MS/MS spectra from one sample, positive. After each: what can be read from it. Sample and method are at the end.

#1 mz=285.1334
85.0280 38 C4H5O2+; 93.0696 10 C7H9+ (C7H12O6 lost); 147.0429 12 C9H7O2+ (C5H14O4 lost); 153.0202 10; 153.0552 14 C8H9O3+ (C6H12O3 lost);
165.0551 100 C9H9O3+ (C5H12O3 lost); 166.0558 21; 189.0894 13; 207.1019 32 C12H15O3+ (C2H6O3 lost); 227.0602 11
Likely formula C14H20O6 ([M+H]+, ion C14H21O6+). A better scan would help confirm this. Observed at 3.5 min.

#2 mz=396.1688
83.0853 7 C6H11+; 97.1008 22 C7H13+; 113.0242 9; 125.0962 56 C8H13O+; 137.0964 11 C9H13O+;
143.1063 22 C8H15O2+; 180.0775 15 C10H12O3+•; 203.1096 100 C10H19O2S+ (C6H11NO6 lost); 204.1124 15; 220.1369 8 C10H22NO2S+ (C6H8O6 lost)
Best ion formula, uncertain: C16H30NO8S+. Observed at 3.3 min.

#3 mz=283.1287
84.0443 18 C4H6NO+ (C9H13NO4 lost); 109.0647 100 C7H9O+ (C6H10N2O4 lost); 110.0680 7; 117.0568 13 C8H7N+•; 130.0497 33 C5H8NO3+ (C8H11NO2 lost);
137.0598 18 C8H9O2+ (C5H10N2O3 lost); 143.0724 11 C10H9N+•; 154.0865 7 C8H12NO2+ (C5H7NO3 lost); 223.9706 11; 225.9682 12
Likely formula C13H18N2O5 ([M+H]+, ion C13H19N2O5+). Likely class: Carboxylic acids and derivatives. Observed at 3.0 min.

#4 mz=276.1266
91.0550 19 C7H7+ (C5H15NO4S lost); 93.0695 28 C7H9+ (C5H13NO4S lost); 107.0856 23 C8H11+ (C4H11NO4S lost); 117.0708 32; 121.0650 23 C8H9O+ (C4H13NO3S lost);
135.0799 100 C9H11O+ (C3H11NO3S lost); 145.0641 11 C10H9O+ (C2H13NO3S lost); 153.0902 15 C9H13O2+ (C3H9NO2S lost); 163.0759 53 C10H11O2+ (C2H11NO2S lost); 181.0853 17 C10H13O3+ (C2H9NOS lost)
Best ion formula, uncertain: C12H22NO4S+. Observed at 2.8 min.

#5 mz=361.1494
107.0844 20 C8H11+; 109.0649 20 C7H9O+; 111.0804 14 C7H11O+; 121.1009 17 C9H13+; 131.0859 16 C10H11+;
135.1162 41 C10H15+; 149.0958 51 C10H13O+; 153.1263 20 C10H17O+; 167.1062 100 C10H15O2+ (C6H10O7 lost); 182.1288 23
Likely formula C16H24O9 ([M+H]+, ion C16H25O9+). Observed at 2.9 min.

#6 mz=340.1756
85.0281 100 C4H5O2+; 105.0695 64 C8H9+; 119.0485 11 C8H7O+; 133.0645 81 C9H9O+; 134.0676 7;
144.1026 17 C7H14NO2+ (C10H12O4 lost); 151.0744 13 C9H11O2+ (C8H15NO4 lost); 161.0592 35 C10H9O2+ (C7H17NO4 lost); 235.0957 11 C13H15O4+ (C4H11NO2 lost); 340.1752 32 C17H26NO6+ (precursor)
A weak lead: CAR 10:4;O2, C17H25NO6, [M+H]+. Observed at 2.9 min.

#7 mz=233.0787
95.0846 6 C7H11+ (C4H3NaO4 lost); 103.0544 64 C8H7+ (C3H7NaO4 lost); 104.0592 9; 110.9762 6; 128.0494 6;
131.0493 100 C9H7O+ (C2H7NaO3 lost); 131.0858 6 C10H11+ (CH3NaO4 lost); 132.0527 8; 159.1178 10; 233.0797 16 C11H14NaO4+ (precursor)
Likely formula C11H14O4 ([M+Na]+, ion C11H14NaO4+). Observed at 3.7 min.
Possible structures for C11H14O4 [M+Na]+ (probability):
- Sinapyl alcohol, COc1cc(C=CCO)cc(OC)c1O: 0.13
- something else: 0.87

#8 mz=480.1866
149.0960 23 C10H13O+; 165.0551 25 C9H9O3+; 203.0702 59 C12H11O3+; 203.1068 28 C13H15O2+; 207.1019 100 C12H15O3+;
211.0608 34 C10H11O5+; 231.1027 27; 249.1122 79 C14H17O4+; 267.1223 93 C14H19O5+; 307.1151 36
Best ion formula, uncertain: C23H30NO10+. Observed at 3.4 min.

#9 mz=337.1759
85.0280 15 C4H5O2+; 94.0649 6 C6H8N+; 130.0649 21 C9H8N+; 144.1019 7 C7H14NO2+ (C10H11NO3 lost); 148.0756 100 C9H10NO+ (C8H15NO4 lost);
149.0788 10; 176.0706 32 C10H10NO2+ (C7H15NO3 lost); 177.0742 3; 278.1019 5 C14H16NO5+ (C3H9N lost); 337.1749 16 C17H25N2O5+ (precursor)
Best ion formula, uncertain: C17H25N2O5+. Observed at 3.0 min.
Possible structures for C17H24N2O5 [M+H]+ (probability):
- C[N+](C)(C)CC(CC(=O)[O-])OC(=O)CCC(=O)Nc1ccccc1 (in silico): 0.14
- something else: 0.86

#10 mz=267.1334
84.0801 4; 134.0962 100 C9H12N+ (C4H7NO4 lost); 135.0989 8; 161.1069 18 C10H13N2+ (C3H6O4 lost); 162.0915 19 C10H12NO+ (C3H7NO3 lost);
197.1293 11
Likely formula C13H18N2O4 ([M+H]+, ion C13H19N2O4+). Likely class: Carboxylic acids and derivatives. A better scan would help confirm this. Observed at 3.3 min.
Possible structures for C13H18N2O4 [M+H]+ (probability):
- CC(=O)NC(CCCCn1cccc1C=O)C(=O)O (in silico): 0.16
- something else: 0.84

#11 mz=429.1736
141.0183 6 C6H5O4+; 145.1008 10 C11H13+; 163.0746 11 C10H11O2+; 191.1069 45 C12H15O2+; 192.1094 5;
219.1019 28 C13H15O3+; 253.1410 100 C12H22NaO4+ (C6H8O6 lost); 254.1443 18; 255.1560 14 C12H24NaO4+ (C6H6O6 lost); 429.1741 10 C18H30NaO10+ (precursor)
Likely formula C18H30O10 ([M+Na]+, ion C18H30NaO10+). Observed at 3.6 min.

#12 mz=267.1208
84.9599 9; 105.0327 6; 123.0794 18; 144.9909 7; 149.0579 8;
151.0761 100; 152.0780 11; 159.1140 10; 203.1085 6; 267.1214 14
The ion is C12H20NaO5+. This ion alone may not settle the call. Observed at 3.7 min.

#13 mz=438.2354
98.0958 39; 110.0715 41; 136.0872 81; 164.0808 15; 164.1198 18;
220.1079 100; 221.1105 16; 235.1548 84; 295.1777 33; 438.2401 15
Losses from the precursor: C8H13NO5 to 235.1548. Small ions: 136.0872 C7H10N3+, 110.0715 C5H8N3+, 98.0958 C6H12N+. Commonly read as 110.0715 (histidine immonium), though other structures fit. Observed at 3.0 min.

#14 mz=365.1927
84.0810 69 C5H10N+; 95.0854 23 C7H11+; 123.0800 100 C8H11O+; 130.0864 41 C6H12NO2+; 147.1137 24;
171.0833 44 C9H15OS+ (C7H18N2O2S lost); 206.1536 18 C13H20NO+ (C3H13NO2S2 lost); 219.0876 45 C10H19OS2+ (C6H14N2O2 lost); 254.1575 31 C14H24NOS+ (C2H9NO2S lost); 317.1898 16 C15H29N2O3S+ (CH4S lost)
Best ion formula, uncertain: C16H33N2O3S2+. Observed at 3.8 min.
Possible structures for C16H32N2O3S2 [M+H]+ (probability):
- CSCCC(CCCCC(=O)NCCCCC(N)C(=O)O)SC (in silico): 0.12
- something else: 0.88

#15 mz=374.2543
107.0859 17 C8H11+; 127.1118 16 C8H15O+; 135.1166 70 C10H15+; 144.1016 18 C7H14NO2+; 148.0505 35;
153.1272 43 C10H17O+; 171.1378 24 C10H19O2+; 176.0815 56; 297.1691 23 C16H25O5+ (C3H11NO lost); 374.2541 100 C19H36NO6+ (precursor)
Likely formula C19H35NO6 ([M+H]+, ion C19H36NO6+). Observed at 3.8 min.
Possible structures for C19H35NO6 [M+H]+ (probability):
- CCCCCC(O)C1CCC(CC(=O)OC(CC(=O)[O-])C[N+](C)(C)C)O1 (in silico): 0.12
- something else: 0.88

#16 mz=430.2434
99.0448 8 C5H7O2+; 115.0392 14 C5H7O3+; 123.1162 21 C9H15+; 159.0650 44 C7H11O4+; 177.1283 7;
216.1224 100 C10H18NO4+; 217.1255 18; 235.1698 7 C15H23O2+ (C6H13NO6 lost); 253.1417 11; 430.2436 12
Likely COC(=O)CCC(=O)OCCN1C(C)(C)CC(OC(=O)CCC(=O)OC)CC1(C)C (C21H35NO8, [M+H]+). Likely class: Carboxylic acids and derivatives. Observed at 3.4 min.
Possible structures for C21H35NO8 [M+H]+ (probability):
- COC(=O)CCC(=O)OCCN1C(C)(C)CC(OC(=O)CCC(=O)OC)CC1(C)C: 0.76
- something else: 0.24

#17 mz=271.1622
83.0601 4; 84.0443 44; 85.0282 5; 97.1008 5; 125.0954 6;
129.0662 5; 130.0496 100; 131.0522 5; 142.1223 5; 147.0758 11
Small ions: 147.0758 C5H11N2O3+, 97.1008 C7H13+. Observed at 3.5 min.

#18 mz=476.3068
89.0596 84 C4H9O2+; 133.0854 100 C6H13O3+; 177.1116 37 C8H17O4+; 199.1485 29 C15H19+; 213.1627 25 C16H21+;
251.1796 71 C19H23+; 269.1906 59; 286.2162 45; 291.1317 33; 304.2256 64
Likely decaethylene glycol, OCCOCCOCCOCCOCCOCCOCCOCCOCCOCCO (C20H42O11, [M+NH4]+). Likely class: Organooxygen compounds. Observed at 3.1 min.
Possible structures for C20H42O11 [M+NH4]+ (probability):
- decaethylene glycol, OCCOCCOCCOCCOCCOCCOCCOCCOCCOCCO: 0.85
- something else: 0.15

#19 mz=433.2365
85.0283 75 C4H5O2+; 130.0864 48 C6H12NO2+; 144.1024 38 C7H14NO2+; 151.1121 33 C10H15O+; 169.1225 25 C10H17O2+;
253.1445 87; 254.1472 17; 256.1554 20; 298.2013 13 C16H28NO4+ (C4H9NO2S lost); 433.2372 100 C20H37N2O6S+ (precursor)
Best ion formula, uncertain: C20H37N2O6S+. Observed at 3.3 min.

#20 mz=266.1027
101.0243 8; 103.0541 18 C8H7+ (C5H9NO5 lost); 111.0065 10 C5H3O3+ (C8H13NO2 lost); 115.0375 8; 120.0802 100 C8H10N+ phenylalanine immonium;
139.0030 53; 157.0125 7 C6H5O5+ (C7H11N lost); 157.0496 19 C7H9O4+ (C6H7NO lost); 184.0744 9 C12H10NO+ (CH6O4 lost); 202.0856 20 C12H12NO2+ (CH2O2 + H2O lost)
Likely N-succinyl-phenylalanine, O=C(O)CCC(=O)NC(Cc1ccccc1)C(=O)O (C13H15NO5, [M+H]+). Likely class: Carboxylic acids and derivatives. Observed at 3.1 min.
Possible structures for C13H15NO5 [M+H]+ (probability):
- N-succinyl-phenylalanine, O=C(O)CCC(=O)NC(Cc1ccccc1)C(=O)O: 0.73
- something else: 0.27

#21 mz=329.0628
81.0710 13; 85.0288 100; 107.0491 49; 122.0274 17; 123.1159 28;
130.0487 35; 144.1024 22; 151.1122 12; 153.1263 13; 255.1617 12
Small ions: 107.0491 C7H7O+, 85.0288 C4H5O2+. Observed at 3.5 min.

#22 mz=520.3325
89.0597 63 C4H9O2+; 133.0856 100 C6H13O3+; 134.0893 7; 158.0450 7 C6H8NO4+; 177.1111 49 C8H17O4+;
197.0791 15; 203.0709 11 C12H11O3+; 267.1210 10; 309.1301 6; 344.1414 9
Likely undecaethylene glycol, OCCOCCOCCOCCOCCOCCOCCOCCOCCOCCOCCO (C22H46O12, [M+NH4]+). Likely class: Organooxygen compounds. Observed at 3.2 min.
Possible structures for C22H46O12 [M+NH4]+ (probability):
- undecaethylene glycol, OCCOCCOCCOCCOCCOCCOCCOCCOCCOCCOCCO: 0.84
- CCOC(O)COCCOCCOCCOCCOCCOCCOCCOCCOCCO: 0.03
- something else: 0.13

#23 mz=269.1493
81.0700 8 C6H9+ (C7H12N2O4 lost); 84.0439 42 C4H6NO+ (C9H15NO3 lost); 85.0286 21 C4H5O2+ (C9H16N2O2 lost); 93.0685 6; 95.0852 68 C7H11+ (C6H10N2O4 lost);
116.0702 7 C5H10NO2+ (C8H11NO2 lost); 123.0810 20 C8H11O+ (C5H10N2O3 lost); 130.0493 100 C5H8NO3+ (C8H13NO lost); 140.1055 9; 147.0751 12
Likely formula C13H20N2O4 ([M+H]+, ion C13H21N2O4+). Likely class: Carboxylic acids and derivatives. Observed at 3.2 min.

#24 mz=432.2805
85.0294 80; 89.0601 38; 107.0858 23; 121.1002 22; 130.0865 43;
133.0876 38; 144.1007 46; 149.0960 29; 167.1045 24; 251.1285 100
The ion is C18H42NO10+. A better scan would help confirm this. Observed at 3.0 min.

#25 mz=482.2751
159.1164 14 C12H15+; 201.1635 72 C15H21+; 215.1796 25 C16H23+; 253.1948 52 C19H25+; 270.2215 17 C19H28N+;
271.2059 63 C19H27O+; 288.2325 53 C19H30NO+ (C6H10O7 lost); 306.2426 75 C19H32NO2+ (C6H8O6 lost); 307.2453 18; 482.2741 100 C25H40NO8+ (precursor)
Likely formula C25H39NO8 ([M+H]+, ion C25H40NO8+). Likely class: Steroids and steroid derivatives. Observed at 3.3 min.

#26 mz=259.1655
83.0605 6 C4H7N2+ (C8H16O4 lost); 84.0439 47 C4H6NO+ (C8H17NO3 lost); 95.0860 25 C7H11+ (C5H12N2O4 lost); 102.0548 5 C4H8NO2+ (C8H15NO2 lost); 105.0694 4 C8H9+ (C4H14N2O4 lost);
129.0663 10 C5H9N2O2+ (C7H14O2 lost); 130.0497 100 C5H8NO3+ (C7H15NO lost); 130.1230 10 C7H16NO+ (C5H7NO3 lost); 131.0531 8; 147.0774 11
[M+H]+ of C12H22N2O4; a weak lead is 4-methylhexanoylglutamine, CCC(C)CCC(=O)NC(CCC(N)=O)C(=O)O or something close to it. Likely class: Carboxylic acids and derivatives. Observed at 3.3 min.
Possible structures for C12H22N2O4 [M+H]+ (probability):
- Gln-C7:0, CCCCCCC(=O)NC(CCC(N)=O)C(=O)O: 0.30
- 4-methylhexanoylglutamine, CCC(C)CCC(=O)NC(CCC(N)=O)C(=O)O: 0.14
- CC(C)CCCC(=O)NC(CCC(N)=O)C(=O)O (in silico): 0.04
- something else: 0.52

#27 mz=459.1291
149.0958 85 C10H13O+; 150.0997 13; 151.0755 44; 182.0500 100 C6H8N5S+; 207.0621 12 C7H7N6O2+;
208.0294 73; 230.0806 14; 273.0655 16 C9H13N4O4S+ (C7H10N2O4 lost); 281.1430 13 C13H21N4OS+ (C3H2N2O7 lost); 327.0859 29 C11H15N6O4S+ (C5H8O4 lost)
[M+H]+ of C16H22N6O8S; best candidate, uncertain: CSc1nc(NC(=O)NC(C(=O)O)C(C)O)c2ncn(C3OC(CO)C(O)C3O)c2n1. Observed at 2.9 min.
Possible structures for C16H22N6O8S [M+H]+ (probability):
- CSc1nc(NC(=O)NC(C(=O)O)C(C)O)c2ncn(C3OC(CO)C(O)C3O)c2n1: 0.51
- something else: 0.49

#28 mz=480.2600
199.1500 65; 203.0692 42 C12H11O3+; 213.1638 32 C16H21+; 251.1777 80; 269.1904 77 C19H25O+;
286.2171 38 C19H28NO+ (C6H10O7 lost); 287.2010 36 C19H27O2+ (C6H11NO6 lost); 304.1542 29 C17H22NO4+ (C8H16O4 lost); 304.2277 100 C19H30NO2+ (C6H8O6 lost); 480.2591 85 C25H38NO8+ (precursor)
Likely formula C25H37NO8 ([M+H]+, ion C25H38NO8+). Observed at 3.1 min.

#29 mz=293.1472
123.0531 8 C4H8N2NaO+ (C9H14O3 lost); 124.0372 8 C4H7NNaO2+ (C9H15NO2 lost); 151.0479 56 C5H8N2NaO2+ (C8H14O2 lost); 152.0310 28 C5H7NNaO3+ (C8H15NO lost); 153.0348 3;
161.0592 6 C10H9O2+ (C3H13N2NaO2 lost); 169.0575 43 C5H10N2NaO3+ (C8H12O lost); 248.1252 5 C12H19NNaO3+ (CH3NO lost); 276.1196 15 C13H19NNaO4+ (NH3 lost); 293.1460 100 C13H22N2NaO4+ (precursor)
A weak lead: FA 8:1 amide of glutamine, C13H22N2O4, [M+Na]+. Observed at 3.5 min.

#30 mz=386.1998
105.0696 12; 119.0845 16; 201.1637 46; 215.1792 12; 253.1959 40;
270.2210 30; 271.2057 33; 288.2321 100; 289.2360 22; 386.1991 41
Small ions: 105.0696 C8H9+. Observed at 3.2 min.

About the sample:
Organism or sample type: Homo sapiens
Instrument: maXis
Study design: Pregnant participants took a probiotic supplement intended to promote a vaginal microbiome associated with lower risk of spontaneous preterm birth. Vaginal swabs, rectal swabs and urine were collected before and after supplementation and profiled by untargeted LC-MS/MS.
Clinical group: pregnant
Material: urine
Method: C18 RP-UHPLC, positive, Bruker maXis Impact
Treatment: before probiotic supplement
Project: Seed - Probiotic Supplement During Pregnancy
